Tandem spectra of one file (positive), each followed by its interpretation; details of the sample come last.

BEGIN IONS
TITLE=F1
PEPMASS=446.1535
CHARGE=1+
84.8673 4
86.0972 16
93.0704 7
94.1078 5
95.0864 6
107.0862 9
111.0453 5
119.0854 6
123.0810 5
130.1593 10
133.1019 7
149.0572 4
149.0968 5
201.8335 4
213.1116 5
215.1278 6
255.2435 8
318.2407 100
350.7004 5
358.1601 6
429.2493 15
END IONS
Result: Low-mass fragments fit 133.1019 C10H13+, 130.1593 C8H20N+, 123.0810 C8H11O+, 107.0862 C8H11+, 95.0864 C7H11+, 93.0704 C7H9+, 86.0972 C5H12N+. Possible markers: 86.0972 (leucine or isoleucine immonium). Retention 371 s.

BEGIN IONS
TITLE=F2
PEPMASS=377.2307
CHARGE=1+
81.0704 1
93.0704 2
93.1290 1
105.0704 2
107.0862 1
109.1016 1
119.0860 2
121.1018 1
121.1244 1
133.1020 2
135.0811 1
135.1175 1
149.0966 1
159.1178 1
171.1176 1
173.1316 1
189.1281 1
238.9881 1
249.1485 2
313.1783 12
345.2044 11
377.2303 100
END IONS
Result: Likely formula C20H34O5 ([M+Na]+, ion C20H34NaO5+). Retention 373 s.
Fragment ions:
  81.0704 C6H9+
  93.0704 C7H9+
  105.0704 C8H9+
  107.0862 C8H11+
  109.1016 C8H13+
  119.0860 C9H11+
  121.1018 C9H13+
  133.1020 C10H13+
  135.0811 C9H11O+
  135.1175 C10H15+
  149.0966 C10H13O+
  159.1178 C12H15+
  171.1176 C13H15+
  189.1281 C13H17O+
  345.2044 C19H30NaO4+ loss of CH4O
  377.2303 precursor

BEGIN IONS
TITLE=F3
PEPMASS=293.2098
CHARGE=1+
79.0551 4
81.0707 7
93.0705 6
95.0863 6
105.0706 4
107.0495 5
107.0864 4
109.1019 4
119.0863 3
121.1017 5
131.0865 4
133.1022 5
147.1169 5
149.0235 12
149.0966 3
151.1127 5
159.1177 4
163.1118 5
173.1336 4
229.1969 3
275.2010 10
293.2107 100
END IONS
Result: The ion is C18H29O3+. Retention 374 s.
Fragment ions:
  79.0551 C6H7+
  81.0707 C6H9+
  93.0705 C7H9+
  95.0863 C7H11+
  105.0706 C8H9+
  107.0495 C7H7O+
  107.0864 C8H11+
  109.1019 C8H13+
  119.0863 C9H11+
  121.1017 C9H13+
  131.0865 C10H11+
  133.1022 C10H13+
  147.1169 C11H15+
  149.0966 C10H13O+
  151.1127 C10H15O+
  159.1177 C12H15+
  163.1118 C11H15O+
  173.1336 C13H17+
  229.1969 C17H25+ loss of CH2O2 + H2O
  275.2010 C18H27O2+ loss of H2O
  293.2107 precursor

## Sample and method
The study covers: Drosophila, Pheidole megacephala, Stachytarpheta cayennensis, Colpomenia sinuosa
Instrument: Q Exactive
Method: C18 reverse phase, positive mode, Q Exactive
Extract: methanol (100%)
Latitude and longitude as deposited: 21.64 N, 158.07 W
Material: seawater dissolved organic matter
Study: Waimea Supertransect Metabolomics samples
